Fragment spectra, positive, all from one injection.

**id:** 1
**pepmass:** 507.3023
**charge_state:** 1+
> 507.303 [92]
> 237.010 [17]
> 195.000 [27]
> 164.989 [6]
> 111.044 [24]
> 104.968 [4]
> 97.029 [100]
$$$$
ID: Low-mass fragments fit 111.044 C6H7O2+, 97.029 C5H5O2+. RT = 7.8 min

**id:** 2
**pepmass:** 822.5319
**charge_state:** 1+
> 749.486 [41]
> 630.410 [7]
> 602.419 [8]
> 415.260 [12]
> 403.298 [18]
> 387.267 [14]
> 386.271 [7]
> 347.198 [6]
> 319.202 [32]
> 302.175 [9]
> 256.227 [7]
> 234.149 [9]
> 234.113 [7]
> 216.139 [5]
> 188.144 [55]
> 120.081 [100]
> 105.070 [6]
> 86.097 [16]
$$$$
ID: Low-mass fragments fit 120.081 C8H10N+, 105.070 C8H9+, 86.097 C5H12N+. RT = 7.8 min

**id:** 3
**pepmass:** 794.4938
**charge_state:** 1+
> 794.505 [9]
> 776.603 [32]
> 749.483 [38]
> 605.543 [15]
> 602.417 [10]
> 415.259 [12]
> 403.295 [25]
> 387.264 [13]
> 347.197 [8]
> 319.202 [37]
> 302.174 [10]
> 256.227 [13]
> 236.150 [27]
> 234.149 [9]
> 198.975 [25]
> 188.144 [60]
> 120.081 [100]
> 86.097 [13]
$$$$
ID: Low-mass fragments fit 120.081 C8H10N+, 86.097 C5H12N+. RT = 7.8 min

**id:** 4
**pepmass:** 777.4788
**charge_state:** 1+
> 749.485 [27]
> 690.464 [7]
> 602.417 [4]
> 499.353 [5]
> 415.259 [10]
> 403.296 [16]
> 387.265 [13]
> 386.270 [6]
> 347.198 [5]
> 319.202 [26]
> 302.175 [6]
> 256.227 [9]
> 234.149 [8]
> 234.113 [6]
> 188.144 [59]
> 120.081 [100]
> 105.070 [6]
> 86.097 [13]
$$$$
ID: Ion C44H65N4O8+, likely [M+H]+ of C44H64N4O8; structure open. Class: Peptidomimetics. RT = 7.8 min.
Fragment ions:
  749.485: C43H65N4O7+ (loss of CO)
  602.417: C34H56N3O6+
  499.353: C30H47N2O4+
  415.259: C24H35N2O4+
  403.296: C24H39N2O3+
  387.265: C23H35N2O3+
  386.270: C24H36NO3+
  347.198: C19H27N2O4+
  319.202: C18H27N2O3+
  302.175: C18H24NO3+
  256.227: C15H30NO2+
  234.149: C14H20NO2+
  234.113: C13H16NO3+
  188.144: C13H18N+
  120.081: C8H10N+
  105.070: C8H9+
  86.097: C5H12N+

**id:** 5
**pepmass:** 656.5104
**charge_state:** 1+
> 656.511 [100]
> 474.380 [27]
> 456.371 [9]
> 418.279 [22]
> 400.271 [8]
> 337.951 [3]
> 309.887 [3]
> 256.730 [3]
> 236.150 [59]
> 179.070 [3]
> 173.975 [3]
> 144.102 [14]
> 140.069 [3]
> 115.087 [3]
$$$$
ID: Ion C37H70NO8+, likely [M+H]+ of C37H69NO8; structure open. RT = 7.9 min.
Fragment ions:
  656.511: precursor
  474.380: C26H52NO6+
  456.371: C26H50NO5+
  418.279: C21H40NO7+
  400.271: C21H38NO6+
  236.150: C10H22NO5+
  179.070: C10H11O3+
  144.102: C7H14NO2+

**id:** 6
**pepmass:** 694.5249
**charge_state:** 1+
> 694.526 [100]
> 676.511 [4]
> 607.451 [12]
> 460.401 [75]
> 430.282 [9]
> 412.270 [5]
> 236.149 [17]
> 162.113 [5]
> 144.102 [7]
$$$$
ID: Low-mass fragments fit 162.113 C7H16NO3+, 144.102 C7H14NO2+. Formula candidates: C38H73NNaO8+, score 0.12. RT = 7.9 min

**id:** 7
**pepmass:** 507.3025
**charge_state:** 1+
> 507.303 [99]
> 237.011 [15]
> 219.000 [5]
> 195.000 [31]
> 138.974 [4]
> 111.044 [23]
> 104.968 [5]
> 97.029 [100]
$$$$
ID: Low-mass fragments fit 111.044 C6H7O2+, 97.029 C5H5O2+. RT = 7.9 min

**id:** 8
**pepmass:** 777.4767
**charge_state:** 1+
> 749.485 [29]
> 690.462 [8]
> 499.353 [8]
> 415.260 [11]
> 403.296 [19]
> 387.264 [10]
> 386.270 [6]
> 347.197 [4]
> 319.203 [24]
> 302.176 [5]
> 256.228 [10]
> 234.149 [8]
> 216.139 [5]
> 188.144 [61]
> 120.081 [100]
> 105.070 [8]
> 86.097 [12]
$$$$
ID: Ion C44H65N4O8+, likely [M+H]+ of C44H64N4O8; structure open. Class: Peptidomimetics. RT = 7.9 min.
Fragment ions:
  749.485: C43H65N4O7+ (loss of CO)
  499.353: C30H47N2O4+
  415.260: C24H35N2O4+
  403.296: C24H39N2O3+
  387.264: C23H35N2O3+
  386.270: C24H36NO3+
  347.197: C19H27N2O4+
  319.203: C18H27N2O3+
  302.176: C18H24NO3+
  256.228: C15H30NO2+
  234.149: C14H20NO2+
  216.139: C14H18NO+
  188.144: C13H18N+
  120.081: C8H10N+
  105.070: C8H9+
  86.097: C5H12N+

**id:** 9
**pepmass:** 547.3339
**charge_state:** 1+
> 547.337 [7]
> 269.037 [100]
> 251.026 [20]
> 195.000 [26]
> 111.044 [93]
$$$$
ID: Low-mass fragments fit 111.044 C6H7O2+. Formula candidates: C35H48O3P+, score 0.27. RT = 7.9 min

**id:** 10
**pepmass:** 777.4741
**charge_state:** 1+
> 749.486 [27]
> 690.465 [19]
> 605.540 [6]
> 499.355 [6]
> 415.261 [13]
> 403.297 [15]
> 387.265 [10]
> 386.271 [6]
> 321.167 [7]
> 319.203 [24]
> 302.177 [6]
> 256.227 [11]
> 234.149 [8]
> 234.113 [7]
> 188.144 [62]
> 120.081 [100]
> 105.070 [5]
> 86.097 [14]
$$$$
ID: Low-mass fragments fit 120.081 C8H10N+, 86.097 C5H12N+. RT = 7.9 min

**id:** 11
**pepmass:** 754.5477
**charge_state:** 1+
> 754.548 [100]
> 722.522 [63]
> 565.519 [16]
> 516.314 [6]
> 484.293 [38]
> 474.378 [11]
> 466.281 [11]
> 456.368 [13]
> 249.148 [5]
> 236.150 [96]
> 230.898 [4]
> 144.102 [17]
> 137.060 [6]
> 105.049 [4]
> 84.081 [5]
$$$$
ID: Losses from the precursor: CH4O to 722.522. Formula candidates: C42H76NO10+, score 0.86. If right, neutral C42H75NO10, [M+H]+. If C42H76NO10+: fragment formulas: 722.522 C41H72NO9+, 565.519 C36H69O4+, 484.293 C25H42NO8+, 474.378 C26H52NO6+, 466.281 C25H40NO7+, 456.368 C26H50NO5+, 249.148 C15H21O3+, 236.150 C10H22NO5+, 144.102 C7H14NO2+, 137.060 C8H9O2+, 84.081 C5H10N+. RT = 7.9 min

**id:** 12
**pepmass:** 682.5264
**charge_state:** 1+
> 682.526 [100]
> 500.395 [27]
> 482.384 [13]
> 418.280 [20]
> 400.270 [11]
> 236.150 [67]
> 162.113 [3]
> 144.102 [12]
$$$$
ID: Best ion formula, uncertain: C39H72NO8+. RT = 8.0 min.
Fragment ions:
  682.526: precursor
  500.395: C28H54NO6+
  482.384: C28H52NO5+
  418.280: C21H40NO7+
  400.270: C21H38NO6+
  236.150: C10H22NO5+
  162.113: C7H16NO3+
  144.102: C7H14NO2+

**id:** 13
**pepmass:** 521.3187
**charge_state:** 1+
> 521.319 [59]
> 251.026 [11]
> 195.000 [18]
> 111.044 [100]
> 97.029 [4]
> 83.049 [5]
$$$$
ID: Low-mass fragments fit 111.044 C6H7O2+. Formula candidates: C23H45N4O9+, score 0.13. RT = 8.0 min

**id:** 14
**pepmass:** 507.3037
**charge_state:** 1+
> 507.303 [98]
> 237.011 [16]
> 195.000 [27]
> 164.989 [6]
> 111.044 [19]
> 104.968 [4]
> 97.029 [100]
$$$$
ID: Low-mass fragments fit 111.044 C6H7O2+, 97.029 C5H5O2+. RT = 8.0 min

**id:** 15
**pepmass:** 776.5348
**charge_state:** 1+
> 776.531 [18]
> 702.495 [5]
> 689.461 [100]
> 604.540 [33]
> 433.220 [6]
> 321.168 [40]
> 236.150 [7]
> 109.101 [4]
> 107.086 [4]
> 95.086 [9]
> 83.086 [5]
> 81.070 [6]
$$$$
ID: Low-mass fragments fit 95.086 C7H11+, 81.070 C6H9+. RT = 8.0 min

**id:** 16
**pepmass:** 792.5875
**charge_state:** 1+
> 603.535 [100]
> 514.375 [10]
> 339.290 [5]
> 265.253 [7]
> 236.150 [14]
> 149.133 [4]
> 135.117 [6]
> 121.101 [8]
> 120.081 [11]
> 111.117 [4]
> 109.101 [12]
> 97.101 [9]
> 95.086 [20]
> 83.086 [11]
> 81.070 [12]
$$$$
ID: Low-mass fragments fit 135.117 C10H15+, 121.101 C9H13+, 120.081 C8H10N+, 109.101 C8H13+, 97.101 C7H13+, 95.086 C7H11+, 83.086 C6H11+, 81.070 C6H9+. RT = 8.0 min

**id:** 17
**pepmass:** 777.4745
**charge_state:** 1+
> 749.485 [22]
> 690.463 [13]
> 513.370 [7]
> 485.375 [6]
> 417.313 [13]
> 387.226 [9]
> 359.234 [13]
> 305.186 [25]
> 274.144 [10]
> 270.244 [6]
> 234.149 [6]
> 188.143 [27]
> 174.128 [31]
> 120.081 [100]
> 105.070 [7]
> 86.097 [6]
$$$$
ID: Low-mass fragments fit 174.128 C12H16N+, 120.081 C8H10N+, 105.070 C8H9+, 86.097 C5H12N+. RT = 8.0 min

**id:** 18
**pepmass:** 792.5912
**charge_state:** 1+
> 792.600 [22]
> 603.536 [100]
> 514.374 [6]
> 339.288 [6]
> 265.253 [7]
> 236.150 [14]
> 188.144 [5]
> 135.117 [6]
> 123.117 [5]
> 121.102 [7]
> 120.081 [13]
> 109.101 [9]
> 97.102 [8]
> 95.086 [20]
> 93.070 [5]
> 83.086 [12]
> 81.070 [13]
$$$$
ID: Low-mass fragments fit 135.117 C10H15+, 121.102 C9H13+, 120.081 C8H10N+, 109.101 C8H13+, 97.102 C7H13+, 95.086 C7H11+, 83.086 C6H11+, 81.070 C6H9+. RT = 8.0 min

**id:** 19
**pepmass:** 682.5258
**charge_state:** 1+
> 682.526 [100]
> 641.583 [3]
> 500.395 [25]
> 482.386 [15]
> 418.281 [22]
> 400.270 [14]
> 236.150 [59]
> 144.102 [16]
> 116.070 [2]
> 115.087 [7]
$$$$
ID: Best ion formula, uncertain: C39H72NO8+. RT = 8.1 min.
Fragment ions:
  682.526: precursor
  500.395: C28H54NO6+
  482.386: C28H52NO5+
  418.281: C21H40NO7+
  400.270: C21H38NO6+
  236.150: C10H22NO5+
  144.102: C7H14NO2+
  116.070: C5H10NO2+

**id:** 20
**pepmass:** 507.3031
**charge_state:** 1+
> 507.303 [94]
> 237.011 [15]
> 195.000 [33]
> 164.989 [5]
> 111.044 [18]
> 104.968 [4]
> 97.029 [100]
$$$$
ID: Low-mass fragments fit 111.044 C6H7O2+, 97.029 C5H5O2+. RT = 8.1 min

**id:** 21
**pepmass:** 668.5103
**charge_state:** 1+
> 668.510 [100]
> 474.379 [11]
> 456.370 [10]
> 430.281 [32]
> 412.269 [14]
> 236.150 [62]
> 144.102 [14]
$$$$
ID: Formula candidates: C38H70NO8+, score 0.87. If right, neutral C38H69NO8, [M+H]+. If C38H70NO8+: main product ions: 474.379 C26H52NO6+, 456.370 C26H50NO5+, 430.281 C22H40NO7+, 412.269 C22H38NO6+, 236.150 C10H22NO5+, 144.102 C7H14NO2+. RT = 8.1 min

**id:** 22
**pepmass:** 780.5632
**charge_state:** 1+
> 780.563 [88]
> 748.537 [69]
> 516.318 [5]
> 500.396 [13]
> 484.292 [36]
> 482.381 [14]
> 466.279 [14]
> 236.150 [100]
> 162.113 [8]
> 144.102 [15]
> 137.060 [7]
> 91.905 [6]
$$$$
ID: Losses from the precursor: CH4O to 748.537. Low-mass fragments fit 162.113 C7H16NO3+, 144.102 C7H14NO2+. RT = 8.1 min

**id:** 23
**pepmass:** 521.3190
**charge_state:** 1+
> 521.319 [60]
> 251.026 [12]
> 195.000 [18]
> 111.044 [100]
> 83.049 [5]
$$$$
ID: Low-mass fragments fit 111.044 C6H7O2+, 83.049 C5H7O+. RT = 8.1 min

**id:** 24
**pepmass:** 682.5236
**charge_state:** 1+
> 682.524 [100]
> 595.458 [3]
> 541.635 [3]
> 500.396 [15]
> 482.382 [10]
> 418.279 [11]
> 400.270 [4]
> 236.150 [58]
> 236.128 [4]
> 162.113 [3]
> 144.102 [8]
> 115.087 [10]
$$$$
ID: Best ion formula, uncertain: C39H72NO8+. RT = 8.1 min.
Fragment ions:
  682.524: precursor
  595.458: C35H63O7+ (loss of C4H9NO)
  500.396: C28H54NO6+
  418.279: C21H40NO7+
  400.270: C21H38NO6+
  236.150: C10H22NO5+
  236.128: C13H18NO3+
  162.113: C7H16NO3+
  144.102: C7H14NO2+

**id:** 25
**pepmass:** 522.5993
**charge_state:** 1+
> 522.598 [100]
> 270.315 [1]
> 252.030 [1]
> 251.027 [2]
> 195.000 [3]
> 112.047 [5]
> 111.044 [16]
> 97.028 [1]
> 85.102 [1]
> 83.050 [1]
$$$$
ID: Low-mass fragments fit 111.044 C6H7O2+, 85.102 C6H13+. RT = 8.1 min

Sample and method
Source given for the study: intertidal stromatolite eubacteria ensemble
Instrument: Q Exactive
Preparation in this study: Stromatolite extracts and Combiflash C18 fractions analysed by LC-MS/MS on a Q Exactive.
Sample metadata: setting: intertidal pool
Title: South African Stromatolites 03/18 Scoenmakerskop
